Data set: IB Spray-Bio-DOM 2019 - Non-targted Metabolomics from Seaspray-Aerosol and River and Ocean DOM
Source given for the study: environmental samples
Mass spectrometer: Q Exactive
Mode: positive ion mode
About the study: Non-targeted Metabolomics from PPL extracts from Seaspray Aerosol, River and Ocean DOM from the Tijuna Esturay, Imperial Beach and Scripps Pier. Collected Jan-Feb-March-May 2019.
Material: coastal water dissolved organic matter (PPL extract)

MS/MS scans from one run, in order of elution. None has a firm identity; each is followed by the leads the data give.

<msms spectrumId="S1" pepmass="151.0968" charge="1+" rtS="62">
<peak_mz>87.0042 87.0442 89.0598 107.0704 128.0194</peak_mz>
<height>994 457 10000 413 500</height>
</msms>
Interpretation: [M+H]+ of C6H14O4, probably Triethylene glycol, OCCOCCOCCO. Class: Organooxygen compounds. Confidence 0.79.
Possible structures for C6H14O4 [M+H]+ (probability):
- Triethylene glycol, OCCOCCOCCO 0.79
- none of these 0.21
Fragment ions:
- 107.0704 C4H11O3+
- 89.0598 C4H9O2+
- 87.0442 C4H7O2+

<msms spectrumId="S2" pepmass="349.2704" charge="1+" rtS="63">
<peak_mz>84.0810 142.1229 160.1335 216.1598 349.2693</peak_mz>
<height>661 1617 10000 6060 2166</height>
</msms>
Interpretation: By mass alone: 160.1335 C8H18NO2+, 142.1229 C8H16NO+, 84.0810 C5H10N+. Tentative formulas, best first: C17H37N2O5+ (89% of fragment height).

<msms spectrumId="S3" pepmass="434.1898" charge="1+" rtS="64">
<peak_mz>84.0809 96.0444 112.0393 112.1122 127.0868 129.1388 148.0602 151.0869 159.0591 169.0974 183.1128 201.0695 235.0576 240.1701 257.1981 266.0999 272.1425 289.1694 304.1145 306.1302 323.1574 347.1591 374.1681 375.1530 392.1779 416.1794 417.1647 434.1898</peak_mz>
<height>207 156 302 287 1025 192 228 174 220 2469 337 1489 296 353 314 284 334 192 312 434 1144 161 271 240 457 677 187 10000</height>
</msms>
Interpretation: Likely formula C17H31N5O4S2 ([M+H]+, ion C17H32N5O4S2+). Class: Carboxylic acids and derivatives. Confidence 0.85.
Fragment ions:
- 434.1898 C17H32N5O4S2+ precursor
- 416.1794 C17H30N5O3S2+
- 392.1779 C15H30N5O3S2+
- 375.1530 C15H27N4O3S2+
- 374.1681 C15H28N5O2S2+
- 323.1574 C12H27N4O2S2+
- 306.1302 C12H24N3O2S2+
- 304.1145 C12H22N3O2S2+
- 289.1694 C12H25N4O2S+
- 272.1425 C12H22N3O2S+
- 266.0999 C9H20N3O2S2+
- 257.1981 C12H25N4O2+
- 240.1701 C12H22N3O2+
- 183.1128 C9H15N2O2+
- 169.0974 C8H13N2O2+
- 159.0591 C6H11N2OS+
- 151.0869 C8H11N2O+
- 148.0602 C5H10NO4+
- 129.1388 C7H17N2+
- 127.0868 C6H11N2O+
- 112.1122 C7H14N+
- 112.0393 C5H6NO2+
- 96.0444 C5H6NO+
- 84.0809 C5H10N+

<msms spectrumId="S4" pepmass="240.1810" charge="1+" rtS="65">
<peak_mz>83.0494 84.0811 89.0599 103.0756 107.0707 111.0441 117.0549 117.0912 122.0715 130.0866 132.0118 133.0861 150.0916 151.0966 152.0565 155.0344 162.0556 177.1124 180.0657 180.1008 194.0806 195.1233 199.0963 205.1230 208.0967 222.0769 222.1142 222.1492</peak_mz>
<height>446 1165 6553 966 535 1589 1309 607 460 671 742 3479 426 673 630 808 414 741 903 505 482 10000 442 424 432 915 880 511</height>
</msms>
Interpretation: Likely formula C10H22O5 ([M+NH4]+, ion C10H26NO5+). Confidence 0.88.
Possible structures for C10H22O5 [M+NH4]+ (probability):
- 3,6,9,12-Tetraoxatetradecan-1-ol, CCOCCOCCOCCOCCO 0.43
- none of these 0.57
Fragment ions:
- 195.1233 C8H19O5+
- 177.1124 C8H17O4+
- 151.0966 C6H15O4+
- 117.0912 C6H13O2+
- 117.0549 C5H9O3+
- 111.0441 C6H7O2+
- 107.0707 C4H11O3+
- 103.0756 C5H11O2+
- 89.0599 C4H9O2+
- 83.0494 C5H7O+

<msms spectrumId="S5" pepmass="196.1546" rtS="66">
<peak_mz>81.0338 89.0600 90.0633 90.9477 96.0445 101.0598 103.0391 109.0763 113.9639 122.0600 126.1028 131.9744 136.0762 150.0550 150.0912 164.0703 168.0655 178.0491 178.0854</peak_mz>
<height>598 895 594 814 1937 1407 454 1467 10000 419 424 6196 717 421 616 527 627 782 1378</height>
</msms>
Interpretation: Reads as inorganic or metal-containing ion. This scan alone may not settle the call. Confidence 0.78.

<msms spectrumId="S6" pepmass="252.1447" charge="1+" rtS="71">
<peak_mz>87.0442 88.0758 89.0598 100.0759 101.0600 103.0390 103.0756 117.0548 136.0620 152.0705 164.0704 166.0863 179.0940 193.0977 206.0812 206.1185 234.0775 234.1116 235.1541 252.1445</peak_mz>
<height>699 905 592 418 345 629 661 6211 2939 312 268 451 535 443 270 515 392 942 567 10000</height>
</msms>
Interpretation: Ion formula probably C10H22NO6+. This ion alone may not settle the call. Confidence 0.64.
Fragment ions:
- 252.1445 C10H22NO6+ precursor
- 166.0863 C9H12NO2+
- 164.0704 C9H10NO2+
- 152.0705 C8H10NO2+
- 117.0548 C5H9O3+
- 103.0756 C5H11O2+
- 103.0390 C4H7O3+
- 101.0600 C5H9O2+
- 100.0759 C5H10NO+
- 89.0598 C4H9O2+
- 88.0758 C4H10NO+
- 87.0442 C4H7O2+

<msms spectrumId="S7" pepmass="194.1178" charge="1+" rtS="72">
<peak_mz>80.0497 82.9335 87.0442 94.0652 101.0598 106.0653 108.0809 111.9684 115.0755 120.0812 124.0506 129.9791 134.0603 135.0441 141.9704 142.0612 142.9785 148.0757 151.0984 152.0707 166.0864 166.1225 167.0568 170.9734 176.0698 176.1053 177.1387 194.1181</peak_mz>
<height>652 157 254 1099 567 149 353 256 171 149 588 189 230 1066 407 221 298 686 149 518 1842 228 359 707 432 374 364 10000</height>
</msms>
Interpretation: Likely formula C11H15NO2 ([M+H]+, ion C11H16NO2+). Confidence 0.79.
Fragment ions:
- 194.1181 C11H16NO2+ precursor
- 166.1225 C10H16NO+
- 166.0864 C9H12NO2+
- 152.0707 C8H10NO2+
- 148.0757 C9H10NO+
- 135.0441 C8H7O2+
- 134.0603 C8H8NO+
- 120.0812 C8H10N+
- 115.0755 C6H11O2+
- 108.0809 C7H10N+
- 106.0653 C7H8N+
- 101.0598 C5H9O2+
- 94.0652 C6H8N+
- 87.0442 C4H7O2+
- 80.0497 C5H6N+

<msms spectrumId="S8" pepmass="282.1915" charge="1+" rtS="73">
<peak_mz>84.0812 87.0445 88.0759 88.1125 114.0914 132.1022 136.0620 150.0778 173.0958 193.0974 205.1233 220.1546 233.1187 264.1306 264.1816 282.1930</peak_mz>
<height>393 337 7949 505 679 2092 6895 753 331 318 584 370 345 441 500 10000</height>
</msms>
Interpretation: Ion formula probably C12H28NO6+. Confidence 0.73.
Fragment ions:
- 282.1930 C12H28NO6+ precursor
- 264.1816 C12H26NO5+
- 220.1546 C10H22NO4+
- 132.1022 C6H14NO2+
- 114.0914 C6H12NO+
- 88.1125 C5H14N+
- 88.0759 C4H10NO+
- 87.0445 C4H7O2+
- 84.0812 C5H10N+

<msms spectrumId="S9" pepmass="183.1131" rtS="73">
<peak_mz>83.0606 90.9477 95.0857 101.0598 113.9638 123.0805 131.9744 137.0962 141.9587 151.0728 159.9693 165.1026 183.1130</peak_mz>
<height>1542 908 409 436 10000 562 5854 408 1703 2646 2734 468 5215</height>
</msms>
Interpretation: Ion formula probably C9H15N2O2+. This ion alone may not settle the call. Much of the strong signal is not assigned to this ion.

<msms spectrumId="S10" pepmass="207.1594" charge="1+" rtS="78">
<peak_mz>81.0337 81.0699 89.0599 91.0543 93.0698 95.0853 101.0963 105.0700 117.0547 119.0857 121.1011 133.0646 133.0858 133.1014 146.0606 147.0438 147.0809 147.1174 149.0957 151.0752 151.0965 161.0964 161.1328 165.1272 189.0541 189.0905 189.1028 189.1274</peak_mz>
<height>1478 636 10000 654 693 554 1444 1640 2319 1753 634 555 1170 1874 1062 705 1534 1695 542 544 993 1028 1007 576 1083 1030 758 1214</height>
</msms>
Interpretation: Tentatively Triethylene glycol monobutyl ether, CCCCOCCOCCOCCO or a related isomer (C10H22O4, [M+H]+). Class: Organooxygen compounds. Confidence 0.61.
Fragment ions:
- 151.0965 C6H15O4+
- 121.1011 C9H13+
- 119.0857 C9H11+
- 105.0700 C8H9+
- 101.0963 C6H13O+
- 95.0853 C7H11+
- 93.0698 C7H9+
- 91.0543 C7H7+
- 89.0599 C4H9O2+
- 81.0699 C6H9+
- 81.0337 C5H5O+

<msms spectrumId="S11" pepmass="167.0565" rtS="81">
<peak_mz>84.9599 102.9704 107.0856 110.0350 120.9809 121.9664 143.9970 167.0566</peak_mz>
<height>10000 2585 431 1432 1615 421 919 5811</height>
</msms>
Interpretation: Ion formula probably C6H7N4O2+. Much of the strong signal is not assigned to this ion.

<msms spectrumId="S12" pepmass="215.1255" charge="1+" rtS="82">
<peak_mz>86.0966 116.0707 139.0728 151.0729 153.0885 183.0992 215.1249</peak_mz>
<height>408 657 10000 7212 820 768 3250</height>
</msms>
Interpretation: Tentatively 2-N,4-N-bis(methoxymethyl)-1,3,5-triazine-2,4,6-triamine, COCNc1nc(N)nc(NCOC)n1 or a related isomer (C7H14N6O2, [M+H]+). Confidence 0.51.
Possible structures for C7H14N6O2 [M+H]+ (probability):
- 2-N,2-N-bis(methoxymethyl)-1,3,5-triazine-2,4,6-triamine, COCN(COC)c1nc(N)nc(N)n1 0.30
- 2-N,4-N-bis(methoxymethyl)-1,3,5-triazine-2,4,6-triamine, COCNc1nc(N)nc(NCOC)n1 0.30
- none of these 0.40
Fragment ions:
- 215.1249 C7H15N6O2+ precursor
- 183.0992 C6H11N6O+

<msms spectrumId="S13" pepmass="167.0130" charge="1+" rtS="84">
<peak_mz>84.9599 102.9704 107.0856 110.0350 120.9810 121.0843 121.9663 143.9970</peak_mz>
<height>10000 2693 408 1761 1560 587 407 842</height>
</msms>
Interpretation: Reads as inorganic or metal-containing ion. Confidence 0.80.

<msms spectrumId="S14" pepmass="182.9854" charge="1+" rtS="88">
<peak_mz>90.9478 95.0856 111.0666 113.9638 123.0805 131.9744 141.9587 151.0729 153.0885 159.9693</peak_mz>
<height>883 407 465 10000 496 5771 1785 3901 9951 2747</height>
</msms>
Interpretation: Probably not a sample metabolite as such: iron adduct ion, FeC5H7N2O2+. Confidence 0.85.

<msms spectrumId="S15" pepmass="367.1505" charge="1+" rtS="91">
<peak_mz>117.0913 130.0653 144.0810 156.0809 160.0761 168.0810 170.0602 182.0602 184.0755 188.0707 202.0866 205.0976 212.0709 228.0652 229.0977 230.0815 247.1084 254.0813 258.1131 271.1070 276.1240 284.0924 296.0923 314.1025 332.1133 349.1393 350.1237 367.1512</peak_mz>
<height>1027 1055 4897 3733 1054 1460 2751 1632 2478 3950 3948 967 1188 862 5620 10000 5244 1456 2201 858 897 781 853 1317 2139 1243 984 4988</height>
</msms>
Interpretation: [M+H]+ of C17H22N2O7; probably 1-beta-D-Glucopyranosyl-L-tryptophan, NC(Cc1cn(C2OC(CO)C(O)C(O)C2O)c2ccccc12)C(=O)O or a near isomer. Confidence 0.75.
Possible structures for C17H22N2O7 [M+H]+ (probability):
- Tryptophan 2-C-mannoside, NC(Cc1c(C2OC(CO)C(O)C(O)C2O)[nH]c2ccccc12)C(=O)O 0.30
- O=C(O)C1Cc2c([nH]c3ccccc23)C(C(O)C(O)C(O)C(O)CO)N1 0.12
- 1-beta-D-Glucopyranosyl-L-tryptophan, NC(Cc1cn(C2OC(CO)C(O)C(O)C2O)c2ccccc12)C(=O)O 0.10
- none of these 0.48
Fragment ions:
- 367.1512 C17H23N2O7+ precursor
- 350.1237 C17H20NO7+
- 349.1393 C17H21N2O6+
- 332.1133 C17H18NO6+
- 314.1025 C17H16NO5+
- 296.0923 C17H14NO4+
- 284.0924 C16H14NO4+
- 276.1240 C15H18NO4+
- 258.1131 C15H16NO3+
- 254.0813 C15H12NO3+
- 247.1084 C13H15N2O3+
- 230.0815 C13H12NO3+
- 229.0977 C13H13N2O2+
- 205.0976 C11H13N2O2+
- 202.0866 C12H12NO2+
- 188.0707 C11H10NO2+
- 184.0755 C12H10NO+
- 182.0602 C12H8NO+
- 170.0602 C11H8NO+
- 168.0810 C12H10N+
- 160.0761 C10H10NO+
- 156.0809 C11H10N+
- 144.0810 C10H10N+
- 130.0653 C9H8N+
- 117.0913 C6H13O2+

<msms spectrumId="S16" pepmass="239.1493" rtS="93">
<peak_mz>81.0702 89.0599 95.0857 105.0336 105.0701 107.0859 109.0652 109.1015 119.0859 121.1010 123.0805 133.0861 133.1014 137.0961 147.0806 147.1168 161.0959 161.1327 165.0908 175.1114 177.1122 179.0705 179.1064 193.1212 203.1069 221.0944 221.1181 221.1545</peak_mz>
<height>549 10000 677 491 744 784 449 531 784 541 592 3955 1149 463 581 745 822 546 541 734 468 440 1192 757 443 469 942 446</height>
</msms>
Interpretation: By mass alone: 89.0599 C4H9O2+. Tentative formulas, best first: C10H23O6+ (60% of fragment height). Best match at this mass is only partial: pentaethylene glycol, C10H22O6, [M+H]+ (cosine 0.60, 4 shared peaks).

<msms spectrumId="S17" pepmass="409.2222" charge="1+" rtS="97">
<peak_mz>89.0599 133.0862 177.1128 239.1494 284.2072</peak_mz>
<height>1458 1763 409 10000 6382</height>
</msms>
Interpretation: By mass alone: 89.0599 C4H9O2+.

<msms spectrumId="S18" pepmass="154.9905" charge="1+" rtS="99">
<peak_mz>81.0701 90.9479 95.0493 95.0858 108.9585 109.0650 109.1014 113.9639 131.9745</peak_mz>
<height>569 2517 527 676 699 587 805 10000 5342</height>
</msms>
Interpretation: Probably not a sample metabolite as such: iron adduct ion, FeC4H7N2O+. Confidence 0.92.

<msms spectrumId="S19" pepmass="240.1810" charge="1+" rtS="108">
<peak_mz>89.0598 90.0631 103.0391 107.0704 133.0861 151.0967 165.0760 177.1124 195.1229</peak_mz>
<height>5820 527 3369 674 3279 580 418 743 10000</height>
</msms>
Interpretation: [M+NH4]+ of C10H22O5, probably 3,6,9,12-Tetraoxatetradecan-1-ol, CCOCCOCCOCCOCCO. Class: Organooxygen compounds. Confidence 0.71.
Possible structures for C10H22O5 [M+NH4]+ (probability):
- 3,6,9,12-Tetraoxatetradecan-1-ol, CCOCCOCCOCCOCCO 0.71
- none of these 0.29
Fragment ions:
- 195.1229 C8H19O5+
- 177.1124 C8H17O4+
- 151.0967 C6H15O4+
- 107.0704 C4H11O3+
- 103.0391 C4H7O3+
- 89.0598 C4H9O2+
